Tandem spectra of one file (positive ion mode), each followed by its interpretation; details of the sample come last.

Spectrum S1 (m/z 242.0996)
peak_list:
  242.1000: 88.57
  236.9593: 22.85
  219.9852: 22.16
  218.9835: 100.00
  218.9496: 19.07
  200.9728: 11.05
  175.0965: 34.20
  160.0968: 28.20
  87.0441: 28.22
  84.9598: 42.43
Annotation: Ion formula C9H17NNaO5+; adduct and structure open. This scan alone may not settle the call. Much of the strong signal is not assigned to this ion. Elutes at 0.7 min.

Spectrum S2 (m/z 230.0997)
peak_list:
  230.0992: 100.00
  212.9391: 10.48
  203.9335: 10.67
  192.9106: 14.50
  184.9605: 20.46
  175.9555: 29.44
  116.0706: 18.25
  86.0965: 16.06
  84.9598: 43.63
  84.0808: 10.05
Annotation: By mass alone: 116.0706 C5H10NO2+, 86.0965 C5H12N+, 84.0808 C5H10N+. Elutes at 0.7 min.

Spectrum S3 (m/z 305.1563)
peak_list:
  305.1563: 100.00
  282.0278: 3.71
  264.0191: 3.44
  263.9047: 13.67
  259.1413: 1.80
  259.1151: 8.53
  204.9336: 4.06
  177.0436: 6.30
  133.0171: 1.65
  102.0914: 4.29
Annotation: Precursor loses C2H6O to 259.1151. By mass alone: 102.0914 C5H12NO+. Elutes at 0.7 min.

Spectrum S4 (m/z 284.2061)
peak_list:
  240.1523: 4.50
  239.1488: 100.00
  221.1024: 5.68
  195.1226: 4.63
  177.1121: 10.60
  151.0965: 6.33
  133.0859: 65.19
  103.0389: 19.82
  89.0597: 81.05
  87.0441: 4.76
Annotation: Tentatively 3,6,9,12,15-Pentaoxaheptadecan-1-ol, CCOCCOCCOCCOCCOCCO (C12H26O6, [M+NH4]+). Class: Organooxygen compounds. Estimated probability 0.54. Elutes at 0.7 min.
Possible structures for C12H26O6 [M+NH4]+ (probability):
- 3,6,9,12,15-Pentaoxaheptadecan-1-ol, CCOCCOCCOCCOCCOCCO, p=0.54
- none of these, p=0.46
Assigned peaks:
- 87.0441: C4H7O2+
- 89.0597: C4H9O2+
- 103.0389: C4H7O3+
- 151.0965: C6H15O4+
- 195.1226: C8H19O5+
- 239.1488: C10H23O6+

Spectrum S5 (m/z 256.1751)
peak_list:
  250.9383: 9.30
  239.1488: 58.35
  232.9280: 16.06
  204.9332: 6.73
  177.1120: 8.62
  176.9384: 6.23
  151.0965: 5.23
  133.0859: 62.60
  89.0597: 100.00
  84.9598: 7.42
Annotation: [M+NH4]+ of C10H22O6; probably pentaethylene glycol, OCCOCCOCCOCCOCCO or a near isomer. Class: Organooxygen compounds. Estimated probability 0.73. Elutes at 0.7 min.
Possible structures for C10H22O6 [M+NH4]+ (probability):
- pentaethylene glycol, OCCOCCOCCOCCOCCO, p=0.45
- none of these, p=0.55
Assigned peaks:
- 89.0597: C4H9O2+
- 151.0965: C6H15O4+
- 177.1120: C8H17O4+
- 239.1488: C10H23O6+

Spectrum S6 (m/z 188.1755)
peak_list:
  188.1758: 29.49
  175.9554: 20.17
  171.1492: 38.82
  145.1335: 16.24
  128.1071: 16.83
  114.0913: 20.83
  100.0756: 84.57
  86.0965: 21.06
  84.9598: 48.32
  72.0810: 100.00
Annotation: Tentatively N1-Acetylspermidine, CC(=O)NCCCNCCCCN (C9H21N3O, [M+H]+). Estimated probability 0.55. Elutes at 0.7 min.
Possible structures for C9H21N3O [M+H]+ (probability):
- N1-Acetylspermidine, CC(=O)NCCCNCCCCN, p=0.55
- N8-Acetylspermidine, CC(=O)NCCCCNCCCN, p=0.03
- none of these, p=0.42
Assigned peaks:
- 72.0810: C4H10N+
- 86.0965: C5H12N+
- 100.0756: C5H10NO+
- 114.0913: C6H12NO+
- 128.1071: C7H14NO+
- 145.1335: C7H17N2O+
- 171.1492: C9H19N2O+
- 188.1758: C9H22N3O+ (precursor)

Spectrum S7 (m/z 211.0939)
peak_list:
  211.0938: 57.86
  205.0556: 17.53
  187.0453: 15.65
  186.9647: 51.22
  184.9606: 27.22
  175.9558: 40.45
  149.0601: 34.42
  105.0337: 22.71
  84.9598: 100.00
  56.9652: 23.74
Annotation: Best ion formula, uncertain: C9H16NaO4+. Another ion of the same compound would help confirm this. Much of the strong signal is not assigned to this ion. Elutes at 0.7 min.

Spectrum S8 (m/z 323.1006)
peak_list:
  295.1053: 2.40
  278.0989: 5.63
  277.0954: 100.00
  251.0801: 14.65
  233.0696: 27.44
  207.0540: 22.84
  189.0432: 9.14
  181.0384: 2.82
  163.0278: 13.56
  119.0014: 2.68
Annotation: Reads as metal adduct ion. Estimated probability 0.51. Elutes at 0.7 min.

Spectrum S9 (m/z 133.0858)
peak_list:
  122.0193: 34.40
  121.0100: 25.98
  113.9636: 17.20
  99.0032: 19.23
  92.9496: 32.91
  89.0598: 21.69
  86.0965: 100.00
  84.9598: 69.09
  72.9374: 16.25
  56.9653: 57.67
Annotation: By mass alone: 89.0598 C4H9O2+. Elutes at 0.7 min.

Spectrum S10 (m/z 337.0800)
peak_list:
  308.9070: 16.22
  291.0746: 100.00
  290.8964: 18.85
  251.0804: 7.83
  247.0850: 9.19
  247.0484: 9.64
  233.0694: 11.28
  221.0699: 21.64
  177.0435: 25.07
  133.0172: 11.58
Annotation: Reads as metal adduct ion. Estimated probability 0.57. Elutes at 0.7 min.

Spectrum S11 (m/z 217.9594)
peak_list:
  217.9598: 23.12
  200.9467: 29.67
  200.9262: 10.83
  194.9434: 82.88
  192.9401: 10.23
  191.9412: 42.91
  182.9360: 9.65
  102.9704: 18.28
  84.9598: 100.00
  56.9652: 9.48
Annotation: Reads as inorganic or metal-containing ion. Estimated probability 0.80. Elutes at 0.7 min.

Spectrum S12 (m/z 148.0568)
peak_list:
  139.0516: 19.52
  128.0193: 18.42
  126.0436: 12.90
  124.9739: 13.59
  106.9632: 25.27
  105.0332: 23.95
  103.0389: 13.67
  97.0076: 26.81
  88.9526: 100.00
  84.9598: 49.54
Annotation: No annotation. Elutes at 0.7 min.

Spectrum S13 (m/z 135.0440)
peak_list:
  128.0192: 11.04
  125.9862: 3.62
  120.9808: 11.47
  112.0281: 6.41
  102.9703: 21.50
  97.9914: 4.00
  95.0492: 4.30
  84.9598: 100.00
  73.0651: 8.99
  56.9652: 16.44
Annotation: Reads as calcium adduct ion (CaC2H11N2O2+). Estimated probability 0.87. Elutes at 0.8 min.

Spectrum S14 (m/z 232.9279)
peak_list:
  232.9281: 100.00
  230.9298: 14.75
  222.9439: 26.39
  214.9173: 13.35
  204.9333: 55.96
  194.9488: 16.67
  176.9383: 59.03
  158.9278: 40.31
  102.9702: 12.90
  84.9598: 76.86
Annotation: Reads as inorganic or metal-containing ion. Estimated probability 0.80. Elutes at 0.8 min.

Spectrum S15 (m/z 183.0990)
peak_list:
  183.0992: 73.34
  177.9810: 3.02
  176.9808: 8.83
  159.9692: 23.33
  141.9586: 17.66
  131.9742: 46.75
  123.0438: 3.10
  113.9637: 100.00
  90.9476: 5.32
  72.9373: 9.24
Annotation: Reads as inorganic or metal-containing ion. This scan alone may not settle the call. Estimated probability 0.71. Elutes at 0.8 min.

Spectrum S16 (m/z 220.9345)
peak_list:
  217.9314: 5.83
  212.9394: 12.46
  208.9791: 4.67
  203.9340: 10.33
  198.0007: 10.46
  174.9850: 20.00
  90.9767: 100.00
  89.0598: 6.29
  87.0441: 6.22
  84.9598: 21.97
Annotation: Reads as inorganic or metal-containing ion. Estimated probability 0.80. Elutes at 0.8 min.

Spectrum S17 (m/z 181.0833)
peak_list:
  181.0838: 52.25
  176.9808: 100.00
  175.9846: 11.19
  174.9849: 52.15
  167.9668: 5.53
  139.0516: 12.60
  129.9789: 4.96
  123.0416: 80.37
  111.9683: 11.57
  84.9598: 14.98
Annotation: Ion formula C8H14NaO3+; adduct and structure open. Another ion of the same compound would help confirm this. Much of the strong signal is not assigned to this ion. Elutes at 0.9 min.

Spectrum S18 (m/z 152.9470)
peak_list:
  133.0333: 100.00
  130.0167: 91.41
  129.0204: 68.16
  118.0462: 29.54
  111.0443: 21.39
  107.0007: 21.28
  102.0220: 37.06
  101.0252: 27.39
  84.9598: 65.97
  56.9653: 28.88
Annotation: No confident match or formula. Elutes at 0.9 min.

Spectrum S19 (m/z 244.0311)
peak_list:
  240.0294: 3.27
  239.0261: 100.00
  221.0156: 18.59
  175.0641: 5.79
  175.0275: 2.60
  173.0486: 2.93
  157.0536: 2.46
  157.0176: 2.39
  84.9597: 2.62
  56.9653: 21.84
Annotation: Reads as calcium adduct ion (CaC8H14NO3S+). Estimated probability 0.66. Elutes at 0.9 min.

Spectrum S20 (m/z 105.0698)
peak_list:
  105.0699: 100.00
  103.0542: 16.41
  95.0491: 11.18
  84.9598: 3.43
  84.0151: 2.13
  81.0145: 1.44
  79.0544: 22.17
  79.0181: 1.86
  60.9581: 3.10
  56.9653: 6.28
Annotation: Ion formula C8H9+; adduct and structure open. Elutes at 0.9 min.

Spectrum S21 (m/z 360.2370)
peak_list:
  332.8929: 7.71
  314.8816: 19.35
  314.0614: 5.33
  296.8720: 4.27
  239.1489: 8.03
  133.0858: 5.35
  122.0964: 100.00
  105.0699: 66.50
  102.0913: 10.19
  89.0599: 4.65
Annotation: Best ion formula, uncertain: C18H34NO6+. Estimated probability 0.78. Elutes at 0.9 min.
Assigned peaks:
- 89.0599: C4H9O2+
- 105.0699: C8H9+
- 239.1489: C10H23O6+

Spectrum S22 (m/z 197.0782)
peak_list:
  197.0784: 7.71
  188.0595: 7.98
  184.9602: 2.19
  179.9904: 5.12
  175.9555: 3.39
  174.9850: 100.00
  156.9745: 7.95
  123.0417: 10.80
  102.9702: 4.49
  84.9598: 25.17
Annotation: Best ion formula, uncertain: C8H14NaO4+. The call may need more than this one scan. Much of the strong signal is not assigned to this ion. Elutes at 1.0 min.

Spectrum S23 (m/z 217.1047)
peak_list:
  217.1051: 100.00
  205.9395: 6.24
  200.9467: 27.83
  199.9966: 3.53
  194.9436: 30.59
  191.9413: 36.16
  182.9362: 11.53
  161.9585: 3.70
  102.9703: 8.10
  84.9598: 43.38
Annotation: Reads as inorganic or metal-containing ion. Estimated probability 0.80. Elutes at 1.0 min.

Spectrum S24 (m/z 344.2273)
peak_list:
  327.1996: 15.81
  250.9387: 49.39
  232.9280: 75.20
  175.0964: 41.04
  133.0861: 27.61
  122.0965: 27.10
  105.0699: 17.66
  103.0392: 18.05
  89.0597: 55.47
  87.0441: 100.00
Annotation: Best ion formula, uncertain: C14H34NO8+. Estimated probability 0.86. Elutes at 1.0 min.
Assigned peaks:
- 87.0441: C4H7O2+
- 89.0597: C4H9O2+
- 103.0392: C4H7O3+
- 105.0699: C8H9+
- 175.0964: C8H15O4+

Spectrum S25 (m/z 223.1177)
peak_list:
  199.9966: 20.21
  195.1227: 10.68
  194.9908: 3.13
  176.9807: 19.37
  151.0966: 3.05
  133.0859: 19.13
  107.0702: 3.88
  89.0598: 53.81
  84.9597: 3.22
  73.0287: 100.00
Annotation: Likely 2-[2-[2-(2-hydroxyethoxy)ethoxy]ethoxy]ethyl formate, O=COCCOCCOCCOCCO (C9H18O6, [M+H]+). Estimated probability 0.75. Elutes at 1.0 min.
Possible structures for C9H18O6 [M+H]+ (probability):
- 2-[2-[2-(2-hydroxyethoxy)ethoxy]ethoxy]ethyl formate, O=COCCOCCOCCOCCO, p=0.75
- none of these, p=0.25
Assigned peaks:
- 73.0287: C3H5O2+
- 89.0598: C4H9O2+
- 195.1227: C8H19O5+

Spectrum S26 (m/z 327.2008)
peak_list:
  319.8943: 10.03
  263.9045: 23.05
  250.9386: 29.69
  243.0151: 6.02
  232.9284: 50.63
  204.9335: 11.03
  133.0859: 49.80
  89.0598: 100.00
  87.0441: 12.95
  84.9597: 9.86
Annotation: Likely heptaethylene glycol, OCCOCCOCCOCCOCCOCCOCCO (C14H30O8, [M+H]+). Estimated probability 0.77. Elutes at 1.0 min.
Possible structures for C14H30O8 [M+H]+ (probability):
- heptaethylene glycol, OCCOCCOCCOCCOCCOCCOCCO, p=0.77
- none of these, p=0.23
Assigned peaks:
- 87.0441: C4H7O2+
- 89.0598: C4H9O2+

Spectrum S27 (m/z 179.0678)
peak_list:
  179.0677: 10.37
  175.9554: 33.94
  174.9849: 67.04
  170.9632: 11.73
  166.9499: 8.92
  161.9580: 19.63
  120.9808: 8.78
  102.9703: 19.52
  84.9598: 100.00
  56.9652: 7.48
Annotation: Best ion formula, uncertain: C8H12NaO3+. Another ion of the same compound would help confirm this. Much of the strong signal is not assigned to this ion. Elutes at 1.0 min.

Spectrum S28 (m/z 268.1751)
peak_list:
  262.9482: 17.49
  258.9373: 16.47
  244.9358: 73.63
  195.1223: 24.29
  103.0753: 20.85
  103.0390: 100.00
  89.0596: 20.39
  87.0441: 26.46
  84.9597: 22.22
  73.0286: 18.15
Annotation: By mass alone: 103.0753 C5H11O2+, 89.0596 C4H9O2+. Elutes at 1.0 min.

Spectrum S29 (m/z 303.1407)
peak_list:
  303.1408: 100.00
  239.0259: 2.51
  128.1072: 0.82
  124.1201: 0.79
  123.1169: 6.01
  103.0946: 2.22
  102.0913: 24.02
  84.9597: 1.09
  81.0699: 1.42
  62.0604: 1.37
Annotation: Best ion formula, uncertain: C12H24NaO7+. Another ion of the same compound would help confirm this. Elutes at 1.0 min.

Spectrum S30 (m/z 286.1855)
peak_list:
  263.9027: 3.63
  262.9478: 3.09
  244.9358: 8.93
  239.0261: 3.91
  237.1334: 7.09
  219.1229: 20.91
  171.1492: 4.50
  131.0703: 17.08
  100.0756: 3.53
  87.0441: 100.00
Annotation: Best ion formula, uncertain: C11H28NO7+. Estimated probability 0.69. Elutes at 1.0 min.
Possible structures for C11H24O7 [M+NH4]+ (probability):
- COC(O)COCCOCCOCCOCCO, p=0.47
- none of these, p=0.53
Assigned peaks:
- 87.0441: C4H7O2+
- 131.0703: C6H11O3+
- 219.1229: C10H19O5+
- 237.1334: C10H21O6+

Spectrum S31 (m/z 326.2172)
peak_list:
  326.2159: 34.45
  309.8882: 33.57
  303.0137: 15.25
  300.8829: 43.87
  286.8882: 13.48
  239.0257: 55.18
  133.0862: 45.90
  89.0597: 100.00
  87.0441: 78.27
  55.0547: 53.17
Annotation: Ion C14H32NO7+, likely [M+NH4]+ of C14H28O7; structure open. This scan alone may not settle the call. Estimated probability 0.86. Elutes at 1.1 min.
Possible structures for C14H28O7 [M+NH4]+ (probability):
- CCOCCOCCOCCOCCOCCOC(C)=O, p=0.11
- CCOC(COCCOCCOCCOC(C)=O)OCC (in silico), p=0.04
- 21-Crown-7, C1COCCOCCOCCOCCOCCOCCO1, p=0.03
- none of these, p=0.82
Assigned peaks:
- 55.0547: C4H7+
- 87.0441: C4H7O2+
- 89.0597: C4H9O2+
- 326.2159: C14H32NO7+ (precursor)

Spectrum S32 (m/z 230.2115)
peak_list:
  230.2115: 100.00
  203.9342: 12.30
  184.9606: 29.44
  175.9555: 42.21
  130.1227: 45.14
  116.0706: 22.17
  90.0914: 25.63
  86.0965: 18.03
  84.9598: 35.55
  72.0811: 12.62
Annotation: Ion C13H28NO2+, likely [M+H]+ of C13H27NO2; structure open. Elutes at 1.1 min.

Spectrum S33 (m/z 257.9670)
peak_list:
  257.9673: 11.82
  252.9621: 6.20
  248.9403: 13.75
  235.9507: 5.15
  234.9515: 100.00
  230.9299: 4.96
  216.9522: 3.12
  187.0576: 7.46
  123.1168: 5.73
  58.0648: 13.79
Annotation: Unknown. Elutes at 1.1 min.

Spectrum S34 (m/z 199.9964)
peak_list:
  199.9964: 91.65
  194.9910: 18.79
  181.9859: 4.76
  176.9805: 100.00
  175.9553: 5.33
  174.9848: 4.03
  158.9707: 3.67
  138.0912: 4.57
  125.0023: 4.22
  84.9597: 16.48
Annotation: Reads as inorganic or metal-containing ion. Estimated probability 0.80. Elutes at 1.1 min.

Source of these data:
Organism or sample type: Homo sapiens
Mass spectrometer: Q Exactive
Study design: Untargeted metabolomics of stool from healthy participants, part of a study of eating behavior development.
Clinical group: healthy
Method: C18 RP-UHPLC, Q Exactive, positive mode
Material: stool
Extract: ethanol-water (9:1)
Data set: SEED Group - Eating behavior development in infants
